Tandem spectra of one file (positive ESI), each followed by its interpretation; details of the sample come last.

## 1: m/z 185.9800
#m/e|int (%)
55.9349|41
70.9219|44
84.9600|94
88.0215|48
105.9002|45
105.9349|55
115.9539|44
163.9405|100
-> Reads as inorganic or metal-containing ion. Confidence 0.65. Retention 0.2 min.

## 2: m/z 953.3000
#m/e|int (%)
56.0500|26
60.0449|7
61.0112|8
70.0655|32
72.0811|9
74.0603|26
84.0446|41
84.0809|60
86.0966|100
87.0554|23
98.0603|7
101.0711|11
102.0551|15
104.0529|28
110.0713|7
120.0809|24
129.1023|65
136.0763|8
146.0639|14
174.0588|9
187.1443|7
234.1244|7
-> Unknown. Retention 4.0 min.

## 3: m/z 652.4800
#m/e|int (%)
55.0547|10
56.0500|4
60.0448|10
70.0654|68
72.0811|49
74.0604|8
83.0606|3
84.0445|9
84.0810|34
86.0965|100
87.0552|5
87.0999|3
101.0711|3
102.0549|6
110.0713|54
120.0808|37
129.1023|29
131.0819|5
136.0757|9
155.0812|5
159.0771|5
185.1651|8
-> No annotation. Retention 4.4 min.

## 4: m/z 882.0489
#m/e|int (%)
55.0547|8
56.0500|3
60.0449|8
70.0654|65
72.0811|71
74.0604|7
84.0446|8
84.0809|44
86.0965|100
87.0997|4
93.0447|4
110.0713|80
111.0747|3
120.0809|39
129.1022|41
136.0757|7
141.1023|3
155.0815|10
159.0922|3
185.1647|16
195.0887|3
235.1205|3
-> Not annotated. Retention 4.4 min.

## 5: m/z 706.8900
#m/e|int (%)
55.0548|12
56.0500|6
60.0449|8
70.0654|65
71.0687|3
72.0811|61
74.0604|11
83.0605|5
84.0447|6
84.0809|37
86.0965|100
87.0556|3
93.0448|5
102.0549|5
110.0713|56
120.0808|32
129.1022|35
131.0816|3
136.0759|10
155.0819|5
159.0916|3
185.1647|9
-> Not annotated. Retention 4.5 min.

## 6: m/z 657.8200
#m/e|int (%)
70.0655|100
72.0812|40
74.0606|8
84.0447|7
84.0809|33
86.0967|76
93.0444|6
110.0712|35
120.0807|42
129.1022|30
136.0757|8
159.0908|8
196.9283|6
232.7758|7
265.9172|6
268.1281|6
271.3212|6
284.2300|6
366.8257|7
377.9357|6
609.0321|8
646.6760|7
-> Not annotated. Retention 4.5 min.

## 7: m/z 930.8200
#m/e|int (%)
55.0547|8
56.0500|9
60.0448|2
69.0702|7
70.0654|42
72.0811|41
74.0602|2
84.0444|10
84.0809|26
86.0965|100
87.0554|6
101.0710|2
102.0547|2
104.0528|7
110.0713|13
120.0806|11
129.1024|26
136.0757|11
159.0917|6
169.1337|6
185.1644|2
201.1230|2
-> Unknown. Retention 5.3 min.

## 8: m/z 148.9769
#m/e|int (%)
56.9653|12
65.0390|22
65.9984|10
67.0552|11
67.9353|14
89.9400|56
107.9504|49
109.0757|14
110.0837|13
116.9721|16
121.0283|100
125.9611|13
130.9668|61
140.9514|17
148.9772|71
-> Reads as inorganic or metal-containing ion. Confidence 0.80. Retention 6.9 min.

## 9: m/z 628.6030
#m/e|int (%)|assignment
53.0111|4|
135.8835|5|
144.9063|6|
177.0199|5|
211.2326|5|
262.2527|100|C18H32N+
264.2688|24|C18H34N+
280.2625|11|C18H34NO+
-> A weak lead: Cer 42:3;O2, C42H79NO3, [M+H-H2O]+. Confidence 0.55. Retention 9.5 min.

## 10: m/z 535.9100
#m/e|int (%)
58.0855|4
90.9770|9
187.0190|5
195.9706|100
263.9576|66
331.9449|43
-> Reads as inorganic or metal-containing ion. Confidence 0.80. Retention 11.8 min.

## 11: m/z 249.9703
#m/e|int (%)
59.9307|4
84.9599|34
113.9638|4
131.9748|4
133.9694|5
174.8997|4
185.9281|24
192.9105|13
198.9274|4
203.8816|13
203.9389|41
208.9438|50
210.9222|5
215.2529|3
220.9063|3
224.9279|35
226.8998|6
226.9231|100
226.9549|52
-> Reads as inorganic or metal-containing ion. Confidence 0.80. Retention 12.0 min.

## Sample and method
Organism: Mus musculus
MS platform: Q Exactive
Preparation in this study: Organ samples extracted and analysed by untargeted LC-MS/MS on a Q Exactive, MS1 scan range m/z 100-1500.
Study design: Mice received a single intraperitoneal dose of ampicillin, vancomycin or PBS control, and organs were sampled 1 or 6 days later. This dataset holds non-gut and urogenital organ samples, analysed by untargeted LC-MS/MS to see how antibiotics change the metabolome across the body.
Run details: sex: female; material: blood
Study: ABX 3D Mouse Plates 22-28
